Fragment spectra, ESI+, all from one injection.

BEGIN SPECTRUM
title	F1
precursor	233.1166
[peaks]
peak 91.0543 9 = C7H7+
peak 93.0690 5 = C7H9+
peak 103.0536 19 = C8H7+
peak 105.0704 5
peak 119.0489 7 = C8H7O+
peak 121.0666 8
peak 131.0484 63 = C9H7O+
peak 132.0493 4
peak 133.0978 4
peak 135.0449 5
peak 145.0653 5
peak 147.0421 15
peak 149.0573 15
peak 159.0435 67 = C10H7O2+ loss of C4H10O
peak 160.0445 7
peak 173.0595 6 = C11H9O2+ loss of C3H8O
peak 177.0539 100 = C10H9O3+ loss of C4H8
peak 178.0563 7
END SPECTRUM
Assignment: Ion C14H17O3+, likely [M+H]+ of C14H16O3; structure open. RT = 5.5 min

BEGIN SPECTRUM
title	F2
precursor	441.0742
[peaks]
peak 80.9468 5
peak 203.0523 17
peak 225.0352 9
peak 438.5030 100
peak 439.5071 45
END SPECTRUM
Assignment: Reads as inorganic or metal-containing ion. RT = 9.1 min

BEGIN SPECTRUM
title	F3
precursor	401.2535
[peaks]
peak 107.0844 23 = C8H11+
peak 111.0432 27 = C6H7O2+
peak 119.0844 29 = C9H11+
peak 121.0627 24
peak 121.1012 25 = C9H13+
peak 147.0782 42
peak 147.1169 32 = C11H15+
peak 151.0743 24 = C9H11O2+
peak 161.0594 28 = C10H9O2+
peak 161.0960 29 = C11H13O+
peak 175.0758 35
peak 189.0895 39 = C12H13O2+
peak 189.1260 24 = C13H17O+
peak 193.1229 28
peak 203.1067 29 = C13H15O2+
peak 207.1397 24
peak 217.1223 29 = C14H17O2+
peak 221.1521 28 = C14H21O2+
peak 231.1373 23
peak 235.1677 23 = C15H23O2+
peak 249.1458 28
peak 263.2369 33 = C18H31O+
peak 273.2207 40 = C19H29O+
peak 291.2321 100 = C19H31O2+
peak 301.2166 83 = C20H29O2+
peak 319.2269 79 = C20H31O3+ loss of CH6O4
peak 320.2260 25
peak 329.2089 25 = C21H29O3+ loss of H8O4
END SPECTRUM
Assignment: Best ion formula, uncertain: C21H37O7+. RT = 6.0 min

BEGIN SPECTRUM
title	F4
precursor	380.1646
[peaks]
peak 103.0535 22 = C8H7+
peak 105.0691 4 = C8H9+
peak 107.0485 15 = C7H7O+
peak 131.0479 14 = C9H7O+
peak 203.0532 8
peak 232.1116 74 = C17H14N+
peak 233.1158 16
peak 380.1639 100 = C26H22NO2+ (precursor)
END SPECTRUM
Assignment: Ion C26H22NO2+, likely [M]+ of C26H22NO2; structure open. RT = 5.4 min.
Chance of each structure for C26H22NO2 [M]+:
O=C(O)C(Cc1ccccc1)[n+]1cc(-c2ccccc2)cc(-c2ccccc2)c1 (in silico) 7%
O=C(O)C(Cc1ccccc1)[n+]1c(-c2ccccc2)cccc1-c1ccccc1 (in silico) 5%
none of these 88%

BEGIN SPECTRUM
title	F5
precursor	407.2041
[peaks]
peak 203.0524 41 = C6H12NaO6+
peak 208.1435 8
peak 227.1938 6
peak 335.2265 6
peak 389.1928 10 = C20H30NaO6+ loss of H2O
peak 390.1968 10
peak 407.2013 100 = C20H32NaO7+ (precursor)
END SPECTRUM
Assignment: Best ion formula, uncertain: C20H32NaO7+. RT = 5.5 min

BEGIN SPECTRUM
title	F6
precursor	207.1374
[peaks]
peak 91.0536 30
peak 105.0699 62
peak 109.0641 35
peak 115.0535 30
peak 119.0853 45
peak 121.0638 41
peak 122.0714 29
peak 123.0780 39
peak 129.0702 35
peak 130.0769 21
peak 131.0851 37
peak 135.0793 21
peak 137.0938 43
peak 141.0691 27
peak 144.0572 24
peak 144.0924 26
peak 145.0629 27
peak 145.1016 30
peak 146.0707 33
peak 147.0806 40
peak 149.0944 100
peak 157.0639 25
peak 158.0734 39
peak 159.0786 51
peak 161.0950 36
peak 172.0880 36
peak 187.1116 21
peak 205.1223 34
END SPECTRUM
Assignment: Ion C13H19O2+, likely [M+H]+ of C13H18O2; structure open. RT = 5.5 min

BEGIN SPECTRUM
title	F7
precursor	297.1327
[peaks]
peak 105.0696 11 = C8H9+
peak 123.0801 8 = C8H11O+
peak 133.0636 100 = C9H9O+
peak 134.0689 9
peak 145.1022 7
peak 171.0425 5
peak 197.0966 6
peak 201.0529 7 = C12H9O3+ loss of C3H12O3
peak 243.1016 10 = C15H15O3+ loss of 3 H2O
END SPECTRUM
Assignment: Ion C15H21O6+, likely [M+H]+ of C15H20O6; structure open. RT = 6.0 min

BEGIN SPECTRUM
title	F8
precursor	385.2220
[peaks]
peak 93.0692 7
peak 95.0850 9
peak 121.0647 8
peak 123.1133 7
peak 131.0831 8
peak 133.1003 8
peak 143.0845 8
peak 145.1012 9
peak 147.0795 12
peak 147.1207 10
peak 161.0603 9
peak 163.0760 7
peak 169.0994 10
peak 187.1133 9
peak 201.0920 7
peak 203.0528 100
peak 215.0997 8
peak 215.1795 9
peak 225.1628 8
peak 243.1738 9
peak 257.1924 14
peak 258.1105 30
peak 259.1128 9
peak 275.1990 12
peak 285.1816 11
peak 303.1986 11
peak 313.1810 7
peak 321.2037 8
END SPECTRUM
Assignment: Best ion formula, uncertain: C20H33O7+. Another ion of the same compound would help confirm this. Much of the strong signal is not assigned to this ion. RT = 5.5 min

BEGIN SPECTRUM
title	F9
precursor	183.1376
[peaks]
peak 67.0550 15
peak 71.0506 4
peak 79.0581 5
peak 81.0693 9 = C6H9+
peak 91.0535 19 = C7H7+ loss of C4H12O2
peak 93.0689 20 = C7H9+ loss of C4H10O2
peak 94.0719 9
peak 95.0849 100 = C7H11+ loss of C4H8O2
peak 96.0889 7
peak 105.0426 6
peak 109.0996 22
peak 117.0722 5
peak 119.0857 7 = C9H11+ loss of C2H8O2
peak 137.0961 11 = C9H13O+ loss of C2H6O
peak 138.0658 4
peak 181.0677 5
END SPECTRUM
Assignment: Best ion formula, uncertain: C11H19O2+. The call may need more than this one scan. RT = 5.6 min

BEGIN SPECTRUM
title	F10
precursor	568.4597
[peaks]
peak 81.0694 4 = C6H9+
peak 102.0933 8
peak 123.1149 13
peak 203.0522 17
peak 311.2947 18 = C20H39O2+
peak 312.2963 7
peak 365.1018 9
peak 368.3526 100 = C23H46NO2+
peak 369.3542 30
peak 370.3685 5 = C23H48NO2+
peak 394.3620 5
peak 407.2527 5
peak 568.4586 36 = C33H62NO6+ (precursor)
END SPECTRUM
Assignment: Ion C33H62NO6+, likely [M+H]+ of C33H61NO6; structure open. A better scan would help confirm this. RT = 8.5 min.
Chance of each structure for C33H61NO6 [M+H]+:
CCCCCCCCCCCCCCCCCC(=O)OCCN1C(C)(C)CC(OC(=O)CCC(=O)O)CC1(C)C (in silico) 15%
none of these 85%

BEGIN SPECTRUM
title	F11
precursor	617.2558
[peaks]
peak 437.1936 100 = C24H30NaO6+
peak 438.1971 29
peak 540.0062 6
END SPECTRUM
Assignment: Ion C30H42NaO12+, likely [M+Na]+ of C30H42O12; structure open. RT = 6.3 min

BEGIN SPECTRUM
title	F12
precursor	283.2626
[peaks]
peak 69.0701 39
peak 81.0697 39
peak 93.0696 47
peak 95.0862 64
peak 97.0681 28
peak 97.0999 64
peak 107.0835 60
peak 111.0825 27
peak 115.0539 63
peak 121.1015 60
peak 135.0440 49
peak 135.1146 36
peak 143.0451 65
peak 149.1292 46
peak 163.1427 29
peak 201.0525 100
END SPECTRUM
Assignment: The ion is C18H35O2+. RT = 9.0 min

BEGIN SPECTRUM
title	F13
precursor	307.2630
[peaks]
peak 81.0698 27 = C6H9+
peak 93.0706 21
peak 95.0853 44 = C7H11+
peak 105.0688 22 = C8H9+
peak 107.0852 44 = C8H11+
peak 109.1002 81 = C8H13+
peak 119.0853 58 = C9H11+
peak 121.1010 60 = C9H13+
peak 123.1167 42 = C9H15+
peak 131.0846 48 = C10H11+
peak 133.1003 100 = C10H13+
peak 135.1166 41 = C10H15+
peak 145.1013 47 = C11H13+
peak 147.1176 51
peak 149.1311 24 = C11H17+
peak 151.1103 29 = C10H15O+
peak 159.1164 41 = C12H15+
peak 161.1310 31 = C12H17+
peak 163.1472 20 = C12H19+
peak 173.1322 80
peak 175.1485 20
peak 187.1485 84
peak 188.1547 17
peak 189.1643 24
peak 203.1776 21 = C15H23+
peak 215.1797 17
peak 289.2530 78 = C20H33O+ loss of H2O
peak 307.2600 18 = C20H35O2+ (precursor)
END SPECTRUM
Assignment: Ion C20H35O2+, likely [M+H]+ of C20H34O2; structure open. RT = 5.8 min

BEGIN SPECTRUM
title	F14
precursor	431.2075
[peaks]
peak 105.0709 4
peak 107.0849 30 = C8H11+
peak 111.0451 5
peak 119.0848 97 = C9H11+
peak 120.0871 8
peak 129.0528 10
peak 133.0637 69 = C9H9O+
peak 134.0671 7
peak 135.0794 100 = C9H11O+
peak 136.0834 6
peak 147.0647 6 = C6H11O4+
END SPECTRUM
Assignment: Best ion formula, uncertain: C24H31O7+. RT = 6.3 min

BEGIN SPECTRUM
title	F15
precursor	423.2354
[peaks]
peak 133.0639 3 = C9H9O+
peak 203.0579 4
peak 252.0794 3
peak 351.2531 4
peak 365.1049 4
peak 379.2437 3 = C20H36NaO5+ loss of CO2
peak 405.2232 13 = C21H34NaO6+ loss of H2O
peak 421.2164 8
peak 423.2347 100 = C21H36NaO7+ (precursor)
END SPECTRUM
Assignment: Best ion formula, uncertain: C21H36NaO7+. RT = 6.0 min

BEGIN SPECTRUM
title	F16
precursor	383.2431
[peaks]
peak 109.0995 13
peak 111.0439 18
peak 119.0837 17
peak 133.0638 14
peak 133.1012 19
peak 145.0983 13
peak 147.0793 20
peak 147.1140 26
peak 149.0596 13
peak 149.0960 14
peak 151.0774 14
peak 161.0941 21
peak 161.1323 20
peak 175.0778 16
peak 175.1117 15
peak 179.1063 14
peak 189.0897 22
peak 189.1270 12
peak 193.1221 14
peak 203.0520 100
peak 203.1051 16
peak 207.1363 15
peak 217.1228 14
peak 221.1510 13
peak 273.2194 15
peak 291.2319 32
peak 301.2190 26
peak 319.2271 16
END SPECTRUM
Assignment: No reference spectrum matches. No confident formula. Mass differences fit CH2O2 + H2O to 319.2271. Low-mass fragments fit 161.1323 C12H17+, 149.0960 C10H13O+, 133.1012 C10H13+, 111.0439 C6H7O2+. RT = 6.0 min

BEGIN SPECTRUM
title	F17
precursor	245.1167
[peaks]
peak 79.0527 7
peak 81.0672 7
peak 91.0529 9 = C7H7+
peak 93.0709 9
peak 97.1003 9 = C7H13+
peak 103.0527 10
peak 105.0698 27 = C8H9+
peak 115.0532 41 = C9H7+
peak 116.0591 9
peak 117.0722 9
peak 119.0497 16
peak 121.1008 21 = C9H13+
peak 129.0693 6 = C10H9+
peak 131.0858 8 = C10H11+
peak 133.0630 48
peak 139.1110 14
peak 143.0470 55
peak 143.0839 8 = C11H11+
peak 144.0528 8
peak 147.0435 48 = C9H7O2+ loss of C6H10O
peak 157.0658 7
peak 159.0424 13 = C10H7O2+ loss of C5H10O
peak 161.0595 51 = C10H9O2+ loss of C5H8O
peak 171.0441 27 = C11H7O2+ loss of C4H10O
peak 185.0970 8
peak 189.0541 100 = C11H9O3+ loss of C4H8
peak 190.0594 11
peak 203.0676 12
END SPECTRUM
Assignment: Ion C15H17O3+, likely [M+H]+ of C15H16O3; structure open. RT = 6.7 min

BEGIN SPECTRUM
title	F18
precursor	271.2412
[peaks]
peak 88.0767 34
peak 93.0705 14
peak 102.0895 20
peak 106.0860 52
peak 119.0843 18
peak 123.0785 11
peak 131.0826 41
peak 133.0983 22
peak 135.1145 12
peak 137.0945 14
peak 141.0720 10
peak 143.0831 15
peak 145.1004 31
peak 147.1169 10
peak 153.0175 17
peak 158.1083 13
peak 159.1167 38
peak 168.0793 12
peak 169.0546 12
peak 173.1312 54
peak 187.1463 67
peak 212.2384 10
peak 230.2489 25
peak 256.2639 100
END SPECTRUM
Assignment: Best ion formula, uncertain: C20H31+. Much of the strong signal is not assigned to this ion. RT = 5.8 min

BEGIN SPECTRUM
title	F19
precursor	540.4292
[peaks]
peak 102.0908 8 = C5H12NO+
peak 123.1155 16 = C9H15+
peak 283.2632 27 = C18H35O2+
peak 284.2670 5
peak 340.3206 100 = C21H42NO2+
peak 341.3241 22
peak 342.3242 4
peak 366.3385 6
peak 540.4262 27 = C31H58NO6+ (precursor)
END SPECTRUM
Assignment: Ion C31H58NO6+, likely [M+H]+ of C31H57NO6; structure open. RT = 7.9 min.
Chance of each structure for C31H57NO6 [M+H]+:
CCCCCCCCCCCCCCCC(=O)OCCN1C(C)(C)CC(OC(=O)CCC(=O)O)CC1(C)C (in silico) 23%
none of these 77%

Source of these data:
Source given for the study: food metagenome
Acquired on: maXis
Preparation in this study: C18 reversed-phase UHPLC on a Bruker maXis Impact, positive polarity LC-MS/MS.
This injection: setting: food; method: maXis Impact C18 RP-UHPLC positive mode; material: Raw Honey
Dataset: GFOP CMI workshop test data
